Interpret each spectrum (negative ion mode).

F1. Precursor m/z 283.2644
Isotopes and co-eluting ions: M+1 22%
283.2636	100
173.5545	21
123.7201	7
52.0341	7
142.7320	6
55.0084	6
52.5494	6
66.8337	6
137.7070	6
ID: Ion formula probably C18H35O2-. This scan alone may not settle the call. Retention time: 748 s. Collision energy 35.

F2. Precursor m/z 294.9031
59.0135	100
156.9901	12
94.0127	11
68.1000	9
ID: Probably not a sample metabolite as such: salt cluster ion, C4H6O8ClK2-. This scan alone may not settle the call. (p = 0.93). Retention time: 748 s. Collision energy 35.

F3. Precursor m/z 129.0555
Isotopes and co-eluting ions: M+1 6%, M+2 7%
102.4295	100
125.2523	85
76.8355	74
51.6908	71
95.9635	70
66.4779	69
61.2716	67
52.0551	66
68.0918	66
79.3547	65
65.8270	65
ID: Ion formula probably C6H9O3-. Some main peaks are unassigned, so the spectrum may be mixed. Retention time: 748 s. Collision energy 35.

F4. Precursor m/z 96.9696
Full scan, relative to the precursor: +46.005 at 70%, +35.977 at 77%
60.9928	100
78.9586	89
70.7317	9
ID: Likely formula CH3ClO3 ([M-H]-, ion CH2ClO3-). This scan alone may not settle the call. (p = 0.80). Retention time: 749 s. Collision energy 35.
Ranked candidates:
- 0.21 chloromethanetriol, OC(O)(O)Cl as [M-H]-
- 0.06 Carbonic acid, O=C(O)O as [M+Cl]-
- 0.73 none of these
Annotated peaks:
- 78.9586 CClO2-
- 60.9928 CHO3-

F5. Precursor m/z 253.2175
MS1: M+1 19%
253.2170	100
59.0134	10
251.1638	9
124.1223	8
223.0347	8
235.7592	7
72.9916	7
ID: Ion formula probably C16H29O2-. Retention time: 750 s. Collision energy 35.

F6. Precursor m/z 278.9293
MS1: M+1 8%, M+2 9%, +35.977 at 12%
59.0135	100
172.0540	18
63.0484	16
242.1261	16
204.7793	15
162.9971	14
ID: Probably not a sample metabolite as such: salt cluster ion, C4H6O8ClNaK-. This scan alone may not settle the call. (p = 0.94). Retention time: 751 s. Collision energy 35.

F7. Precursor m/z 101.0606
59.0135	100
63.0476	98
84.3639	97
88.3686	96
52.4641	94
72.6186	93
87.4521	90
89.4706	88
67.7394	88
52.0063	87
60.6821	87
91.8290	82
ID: Likely formula C5H10O2 ([M-H]-, ion C5H9O2-). Some main peaks are unassigned, so the spectrum may be mixed. The spectrum may be mixed. Retention time: 751 s. Collision energy 35.

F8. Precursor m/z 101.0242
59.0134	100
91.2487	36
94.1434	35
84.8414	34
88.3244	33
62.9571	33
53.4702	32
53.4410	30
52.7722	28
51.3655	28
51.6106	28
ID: Ion formula C4H5O3-; adduct and structure open. This scan alone may not settle the call. Some main peaks are unassigned, so the spectrum may be mixed. Retention time: 751 s. Collision energy 35.

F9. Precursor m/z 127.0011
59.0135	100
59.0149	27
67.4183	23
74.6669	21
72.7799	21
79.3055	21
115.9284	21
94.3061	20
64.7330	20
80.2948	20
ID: Ion formula C3H4NaO4-; adduct and structure open. This ion alone may not settle the call. Some main peaks are unassigned, so the spectrum may be mixed. Retention time: 752 s. Collision energy 35.

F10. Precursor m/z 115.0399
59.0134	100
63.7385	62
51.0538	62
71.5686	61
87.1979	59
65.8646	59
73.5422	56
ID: Ion formula C5H7O3-; adduct and structure open. This scan alone may not settle the call. Some main peaks are unassigned, so the spectrum may be mixed. The spectrum may be mixed. Retention time: 752 s. Collision energy 35.

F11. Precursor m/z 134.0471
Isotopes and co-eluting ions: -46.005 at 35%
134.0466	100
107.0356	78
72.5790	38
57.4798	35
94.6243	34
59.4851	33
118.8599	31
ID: Ion formula C5H4N5-; adduct and structure open. This scan alone may not settle the call. Retention time: 752 s. Collision energy 35.

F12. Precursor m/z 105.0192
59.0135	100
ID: Ion formula C3H5O4-; adduct and structure open. This scan alone may not settle the call. (p = 0.98). Retention time: 752 s. Collision energy 35.
Annotated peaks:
- 59.0135 C2H3O2-

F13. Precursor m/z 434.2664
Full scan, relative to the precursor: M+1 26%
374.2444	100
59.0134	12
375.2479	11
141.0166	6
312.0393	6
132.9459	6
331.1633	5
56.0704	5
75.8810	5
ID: Likely formula C21H33N3O3 ([M+CH3COO]-, ion C23H36N3O5-). Retention time: 752 s. Collision energy 35.

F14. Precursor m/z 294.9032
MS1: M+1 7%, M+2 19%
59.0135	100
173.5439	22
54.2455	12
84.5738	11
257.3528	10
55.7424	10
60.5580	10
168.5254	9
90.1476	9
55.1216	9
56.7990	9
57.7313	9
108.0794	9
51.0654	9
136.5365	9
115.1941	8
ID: Probably not a sample metabolite as such: salt cluster ion, C4H6O8ClK2-. This scan alone may not settle the call. (p = 0.95). Retention time: 753 s. Collision energy 35.

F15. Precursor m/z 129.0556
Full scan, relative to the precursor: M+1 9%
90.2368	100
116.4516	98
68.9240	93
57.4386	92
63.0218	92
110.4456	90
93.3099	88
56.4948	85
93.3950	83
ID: Ion formula probably C6H9O3-. This scan alone may not settle the call. Some main peaks are unassigned, so the spectrum may be mixed. Retention time: 754 s. Collision energy 35.

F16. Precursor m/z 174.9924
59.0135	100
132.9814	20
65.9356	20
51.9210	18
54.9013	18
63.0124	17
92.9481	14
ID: Neutral losses: C2H2O to 132.9814. No confident formula. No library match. Retention time: 754 s. Collision energy 35.

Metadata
Organism: Vibrio cholerae
Acquired on: Thermo Fusion Orbitrap
Strain: N16961 background
Material: bacterial cells
Method: hilic neg
This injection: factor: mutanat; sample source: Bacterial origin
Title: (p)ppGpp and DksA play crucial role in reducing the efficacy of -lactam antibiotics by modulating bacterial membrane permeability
